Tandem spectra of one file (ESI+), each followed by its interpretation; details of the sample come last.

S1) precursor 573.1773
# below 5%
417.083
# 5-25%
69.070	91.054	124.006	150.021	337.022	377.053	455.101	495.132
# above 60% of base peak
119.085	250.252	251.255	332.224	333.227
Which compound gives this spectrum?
Neutral losses: C6H6 to 495.132. Low-mass fragments fit 119.085 C9H11+, 91.054 C7H7+, 69.070 C5H9+. Eluted at 1510 s.

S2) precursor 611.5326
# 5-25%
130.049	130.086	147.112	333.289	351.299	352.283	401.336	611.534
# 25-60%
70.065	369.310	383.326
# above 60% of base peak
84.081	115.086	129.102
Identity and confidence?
Tentatively 5-amino-2-(9-undecanoyloxyicosanoylamino)pentanoic acid, CCCCCCCCCCCC(CCCCCCCC(=O)NC(CCCN)C(=O)O)OC(=O)CCCCCCCCCC or a related isomer (C36H70N2O5, [M+H]+). Class: Carboxylic acids and derivatives. (p = 0.52). Eluted at 1510 s.
Peaks: 611.534 = C36H71N2O5+ (precursor); 401.336 = C22H45N2O4+; 383.326 = C22H43N2O3+; 369.310 = C21H41N2O3+; 352.283 = C21H38NO3+; 351.299 = C21H39N2O2+; 333.289 = C21H37N2O+; 147.112 = C6H15N2O2+; 130.086 = C6H12NO2+; 130.049 = C5H8NO3+; 129.102 = C6H13N2O+; 115.086 = C5H11N2O+; 84.081 = C5H10N+; 70.065 = C4H8N+

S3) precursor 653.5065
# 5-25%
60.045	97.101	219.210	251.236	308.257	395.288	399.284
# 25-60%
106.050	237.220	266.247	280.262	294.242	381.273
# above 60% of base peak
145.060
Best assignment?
Ion C37H69N2O7+, likely [M+H]+ of C37H68N2O7; structure open. Class: Carboxylic acids and derivatives. (p = 1.00). Eluted at 1510 s.
Peaks: 399.284 = C21H39N2O5+; 395.288 = C22H39N2O4+; 381.273 = C21H37N2O4+; 308.257 = C19H34NO2+; 294.242 = C18H32NO2+; 280.262 = C18H34NO+; 266.247 = C17H32NO+; 251.236 = C17H31O+; 237.220 = C16H29O+; 219.210 = C16H27+; 145.060 = C5H9N2O3+; 106.050 = C3H8NO3+; 97.101 = C7H13+; 60.045 = C2H6NO+
Chance of each structure for C37H68N2O7 [M+H]+: 20% CC(C)CCCCCCCC=CCCC(=O)OC(CCCCCCCCCCCC(C)C)CC(=O)NCC(=O)NC(CO)C(=O)O; 16% CCCCCCC=CCCCCCCCC(=O)OC(CCCCCCCC)CCCCCCC(=O)NCC(=O)NC(CO)C(=O)O; 64% none of these

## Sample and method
Source: Aquimarina amphilecti
MS platform: Q Exactive Plus
Preparation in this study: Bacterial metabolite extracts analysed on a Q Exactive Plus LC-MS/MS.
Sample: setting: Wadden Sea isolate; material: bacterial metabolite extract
Study: microbeMASST submission MPI Bremen
Tags: Bacteria, Metabolite extract
MassIVE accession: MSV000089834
